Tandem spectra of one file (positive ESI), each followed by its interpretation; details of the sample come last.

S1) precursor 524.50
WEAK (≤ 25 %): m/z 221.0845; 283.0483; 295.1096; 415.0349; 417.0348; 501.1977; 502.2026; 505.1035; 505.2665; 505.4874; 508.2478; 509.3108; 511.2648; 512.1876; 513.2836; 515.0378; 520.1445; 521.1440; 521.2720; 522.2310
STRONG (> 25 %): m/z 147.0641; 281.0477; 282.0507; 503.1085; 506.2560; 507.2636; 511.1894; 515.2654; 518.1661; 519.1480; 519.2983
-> Reads as siloxane background ion. A better scan would help confirm this. Observed at 15.3 min.

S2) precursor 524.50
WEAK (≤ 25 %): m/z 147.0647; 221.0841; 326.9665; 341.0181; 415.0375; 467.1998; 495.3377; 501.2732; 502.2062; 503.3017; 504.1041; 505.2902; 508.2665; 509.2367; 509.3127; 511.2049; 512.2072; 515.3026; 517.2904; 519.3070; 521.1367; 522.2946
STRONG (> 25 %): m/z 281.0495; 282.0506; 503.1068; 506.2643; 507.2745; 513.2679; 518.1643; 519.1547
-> Reads as siloxane background ion. A better scan would help confirm this. Observed at 15.3 min.

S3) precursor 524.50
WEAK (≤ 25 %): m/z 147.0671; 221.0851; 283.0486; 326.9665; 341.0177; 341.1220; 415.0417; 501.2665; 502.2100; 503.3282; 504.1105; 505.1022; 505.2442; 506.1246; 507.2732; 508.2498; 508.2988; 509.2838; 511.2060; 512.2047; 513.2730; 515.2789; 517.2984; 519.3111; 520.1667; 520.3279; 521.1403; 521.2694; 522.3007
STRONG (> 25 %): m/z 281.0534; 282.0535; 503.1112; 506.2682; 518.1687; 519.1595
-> Reads as siloxane background ion. A better scan would help confirm this. Observed at 15.3 min.

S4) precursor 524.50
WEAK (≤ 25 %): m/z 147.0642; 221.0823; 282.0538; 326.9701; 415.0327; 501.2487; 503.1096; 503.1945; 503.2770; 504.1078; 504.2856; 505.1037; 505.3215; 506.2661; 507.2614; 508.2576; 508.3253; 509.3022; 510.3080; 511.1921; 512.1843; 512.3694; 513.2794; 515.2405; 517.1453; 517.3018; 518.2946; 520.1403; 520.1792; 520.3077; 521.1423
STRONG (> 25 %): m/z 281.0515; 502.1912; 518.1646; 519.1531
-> Reads as siloxane background ion. A better scan would help confirm this. Observed at 15.3 min.

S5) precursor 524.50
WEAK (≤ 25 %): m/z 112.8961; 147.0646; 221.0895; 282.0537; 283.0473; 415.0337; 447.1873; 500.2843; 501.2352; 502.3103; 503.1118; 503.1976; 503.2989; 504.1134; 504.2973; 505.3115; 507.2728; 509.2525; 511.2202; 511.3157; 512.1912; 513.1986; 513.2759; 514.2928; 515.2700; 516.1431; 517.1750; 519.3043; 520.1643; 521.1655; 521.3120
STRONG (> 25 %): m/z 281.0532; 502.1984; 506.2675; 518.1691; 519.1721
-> Reads as siloxane background ion. A better scan would help confirm this. Observed at 15.3 min.

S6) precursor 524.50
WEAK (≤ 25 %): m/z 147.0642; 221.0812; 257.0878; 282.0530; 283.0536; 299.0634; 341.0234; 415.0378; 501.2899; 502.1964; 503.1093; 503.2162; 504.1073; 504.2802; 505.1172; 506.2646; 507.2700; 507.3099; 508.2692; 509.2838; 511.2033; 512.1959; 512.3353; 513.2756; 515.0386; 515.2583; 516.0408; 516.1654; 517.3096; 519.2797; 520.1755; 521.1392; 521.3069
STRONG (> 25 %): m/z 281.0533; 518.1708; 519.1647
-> Reads as siloxane background ion. A better scan would help confirm this. Observed at 15.3 min.

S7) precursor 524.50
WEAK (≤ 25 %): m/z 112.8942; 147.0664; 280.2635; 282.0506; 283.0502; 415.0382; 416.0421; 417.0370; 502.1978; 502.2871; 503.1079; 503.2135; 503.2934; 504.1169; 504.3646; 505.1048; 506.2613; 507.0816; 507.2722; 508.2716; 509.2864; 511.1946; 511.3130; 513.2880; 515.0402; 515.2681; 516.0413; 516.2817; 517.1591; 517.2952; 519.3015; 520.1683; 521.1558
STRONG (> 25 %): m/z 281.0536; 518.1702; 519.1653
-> Reads as siloxane background ion. A better scan would help confirm this. Observed at 15.3 min.

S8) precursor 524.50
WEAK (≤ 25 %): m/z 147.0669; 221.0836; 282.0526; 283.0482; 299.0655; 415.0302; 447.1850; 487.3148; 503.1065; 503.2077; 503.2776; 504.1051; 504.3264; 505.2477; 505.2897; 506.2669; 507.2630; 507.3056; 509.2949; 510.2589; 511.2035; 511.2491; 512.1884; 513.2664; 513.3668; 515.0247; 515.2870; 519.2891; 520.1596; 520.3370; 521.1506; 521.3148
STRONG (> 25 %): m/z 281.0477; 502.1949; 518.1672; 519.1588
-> Reads as siloxane background ion. A better scan would help confirm this. Observed at 15.3 min.

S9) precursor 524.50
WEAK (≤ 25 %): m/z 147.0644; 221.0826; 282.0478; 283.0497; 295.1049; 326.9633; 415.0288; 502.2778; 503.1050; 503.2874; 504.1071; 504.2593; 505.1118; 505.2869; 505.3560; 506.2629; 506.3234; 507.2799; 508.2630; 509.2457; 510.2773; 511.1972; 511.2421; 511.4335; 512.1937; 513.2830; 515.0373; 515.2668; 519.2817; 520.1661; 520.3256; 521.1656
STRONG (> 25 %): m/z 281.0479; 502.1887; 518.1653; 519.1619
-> Reads as siloxane background ion. A better scan would help confirm this. Observed at 15.4 min.

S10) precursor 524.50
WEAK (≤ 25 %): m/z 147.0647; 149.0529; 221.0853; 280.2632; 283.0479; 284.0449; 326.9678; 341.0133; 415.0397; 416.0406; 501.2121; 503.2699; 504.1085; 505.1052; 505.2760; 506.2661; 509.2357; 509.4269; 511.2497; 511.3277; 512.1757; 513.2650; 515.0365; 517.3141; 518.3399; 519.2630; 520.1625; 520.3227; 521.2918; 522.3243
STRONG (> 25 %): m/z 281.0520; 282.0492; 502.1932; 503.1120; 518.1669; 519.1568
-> Reads as siloxane background ion. A better scan would help confirm this. Observed at 15.4 min.

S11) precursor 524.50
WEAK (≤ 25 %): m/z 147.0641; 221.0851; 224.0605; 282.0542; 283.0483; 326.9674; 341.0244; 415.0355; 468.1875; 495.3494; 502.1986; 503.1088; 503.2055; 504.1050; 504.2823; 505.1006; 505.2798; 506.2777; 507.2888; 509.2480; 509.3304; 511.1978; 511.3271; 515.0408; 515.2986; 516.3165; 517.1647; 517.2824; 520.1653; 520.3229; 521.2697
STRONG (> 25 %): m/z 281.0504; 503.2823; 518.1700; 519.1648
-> Reads as siloxane background ion. A better scan would help confirm this. Observed at 15.4 min.

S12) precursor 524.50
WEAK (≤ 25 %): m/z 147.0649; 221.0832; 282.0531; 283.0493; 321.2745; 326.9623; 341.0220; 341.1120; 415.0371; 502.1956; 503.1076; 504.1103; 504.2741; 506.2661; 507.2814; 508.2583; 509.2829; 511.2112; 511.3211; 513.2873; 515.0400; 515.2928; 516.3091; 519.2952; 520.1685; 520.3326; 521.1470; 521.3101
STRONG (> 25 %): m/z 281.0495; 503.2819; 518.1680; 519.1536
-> Reads as siloxane background ion. A better scan would help confirm this. Observed at 15.4 min.

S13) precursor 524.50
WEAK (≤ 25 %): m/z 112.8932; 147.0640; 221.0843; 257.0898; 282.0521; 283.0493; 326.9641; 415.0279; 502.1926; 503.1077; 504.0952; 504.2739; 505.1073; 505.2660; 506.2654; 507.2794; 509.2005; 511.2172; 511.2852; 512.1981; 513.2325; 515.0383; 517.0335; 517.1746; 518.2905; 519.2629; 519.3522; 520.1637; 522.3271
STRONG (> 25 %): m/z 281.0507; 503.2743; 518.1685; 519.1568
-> Reads as siloxane background ion. A better scan would help confirm this. Observed at 15.4 min.

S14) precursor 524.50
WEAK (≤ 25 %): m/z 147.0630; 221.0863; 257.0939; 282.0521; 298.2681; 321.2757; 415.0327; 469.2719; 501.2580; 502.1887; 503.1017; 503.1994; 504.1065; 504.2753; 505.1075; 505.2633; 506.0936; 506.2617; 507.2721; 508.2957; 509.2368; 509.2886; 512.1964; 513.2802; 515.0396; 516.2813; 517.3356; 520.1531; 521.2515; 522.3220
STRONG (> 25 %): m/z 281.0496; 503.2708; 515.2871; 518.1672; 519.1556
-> Reads as siloxane background ion. A better scan would help confirm this. Observed at 15.4 min.

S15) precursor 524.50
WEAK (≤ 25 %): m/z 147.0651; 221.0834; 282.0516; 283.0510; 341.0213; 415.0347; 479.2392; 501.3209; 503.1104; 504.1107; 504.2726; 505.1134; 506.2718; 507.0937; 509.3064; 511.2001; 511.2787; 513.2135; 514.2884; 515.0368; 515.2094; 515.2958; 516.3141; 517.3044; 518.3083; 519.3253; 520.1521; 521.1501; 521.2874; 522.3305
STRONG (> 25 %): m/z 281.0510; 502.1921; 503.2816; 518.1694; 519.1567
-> Reads as siloxane background ion. A better scan would help confirm this. Observed at 15.4 min.

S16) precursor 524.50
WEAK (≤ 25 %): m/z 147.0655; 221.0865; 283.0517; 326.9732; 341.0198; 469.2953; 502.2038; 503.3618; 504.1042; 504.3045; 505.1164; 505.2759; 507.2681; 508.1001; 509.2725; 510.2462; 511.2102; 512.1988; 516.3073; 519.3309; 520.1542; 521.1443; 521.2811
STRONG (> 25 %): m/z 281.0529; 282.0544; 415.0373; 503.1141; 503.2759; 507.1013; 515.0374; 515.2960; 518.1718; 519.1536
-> Reads as siloxane background ion. A better scan would help confirm this. Observed at 15.4 min.

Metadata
Sample origin: Homo sapiens
MS platform: TripleTOF 5600+
Study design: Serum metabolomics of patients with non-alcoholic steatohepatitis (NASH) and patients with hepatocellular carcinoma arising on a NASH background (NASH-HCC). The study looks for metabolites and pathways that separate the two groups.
Material: serum
Method: SWATH positive mode
Clinical group: NASH with hepatocellular carcinoma
Study: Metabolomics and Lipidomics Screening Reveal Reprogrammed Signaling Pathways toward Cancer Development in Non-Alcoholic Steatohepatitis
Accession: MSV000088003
